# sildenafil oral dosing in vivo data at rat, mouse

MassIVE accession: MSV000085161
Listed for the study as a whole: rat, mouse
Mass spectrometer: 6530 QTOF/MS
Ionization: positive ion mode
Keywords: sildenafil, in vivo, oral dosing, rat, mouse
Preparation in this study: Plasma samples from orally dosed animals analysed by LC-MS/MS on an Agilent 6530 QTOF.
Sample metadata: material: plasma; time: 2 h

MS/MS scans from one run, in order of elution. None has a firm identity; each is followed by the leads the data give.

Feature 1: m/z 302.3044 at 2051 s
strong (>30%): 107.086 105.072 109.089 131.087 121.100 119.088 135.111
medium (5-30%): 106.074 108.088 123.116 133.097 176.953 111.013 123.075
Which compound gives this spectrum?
No confident formula. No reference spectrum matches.

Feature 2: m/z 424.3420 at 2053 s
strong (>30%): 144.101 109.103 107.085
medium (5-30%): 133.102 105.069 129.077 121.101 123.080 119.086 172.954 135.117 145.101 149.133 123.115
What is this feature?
Ion formula C25H46NO4+; adduct and structure open. This scan alone may not settle the call.

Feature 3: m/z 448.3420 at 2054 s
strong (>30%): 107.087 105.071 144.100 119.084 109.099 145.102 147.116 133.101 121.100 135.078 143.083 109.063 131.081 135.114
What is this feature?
Tentative composition C27H46NO4+. Some main peaks are unassigned, so the spectrum may be mixed.

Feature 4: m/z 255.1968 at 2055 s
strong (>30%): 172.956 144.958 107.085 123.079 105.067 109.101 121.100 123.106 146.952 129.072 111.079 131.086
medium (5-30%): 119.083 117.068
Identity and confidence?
By mass alone: 109.101 C8H13+. No confident formula. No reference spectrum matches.

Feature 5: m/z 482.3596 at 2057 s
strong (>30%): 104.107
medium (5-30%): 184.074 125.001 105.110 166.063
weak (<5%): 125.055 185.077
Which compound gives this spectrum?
Likely the lipid LPC O-16:0 (C24H52NO6P, [M+H]+). (p = 0.90).
Fragment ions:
104.107 C5H14NO+
125.001 C2H6O4P+
166.063 C5H13NO3P+
184.074 C5H15NO4P+

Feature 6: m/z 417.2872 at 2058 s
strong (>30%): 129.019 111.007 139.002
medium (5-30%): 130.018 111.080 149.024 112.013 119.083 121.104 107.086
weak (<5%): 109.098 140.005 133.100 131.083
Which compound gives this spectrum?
By mass alone: 129.019 C5H5O4+, 111.080 C7H11O+, 107.086 C8H11+. No confident formula. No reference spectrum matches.

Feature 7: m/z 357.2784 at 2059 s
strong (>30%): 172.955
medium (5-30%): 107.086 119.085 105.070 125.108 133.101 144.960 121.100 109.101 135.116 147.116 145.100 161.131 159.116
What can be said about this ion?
By mass alone: 133.101 C10H13+, 125.108 C7H13N2+, 109.101 C8H13+, 107.086 C8H11+, 105.070 C8H9+. No confident formula. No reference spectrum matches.

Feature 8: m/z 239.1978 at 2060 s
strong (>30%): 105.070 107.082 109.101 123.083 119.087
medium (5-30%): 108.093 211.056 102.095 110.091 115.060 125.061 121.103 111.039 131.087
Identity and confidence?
No confident formula. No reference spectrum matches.
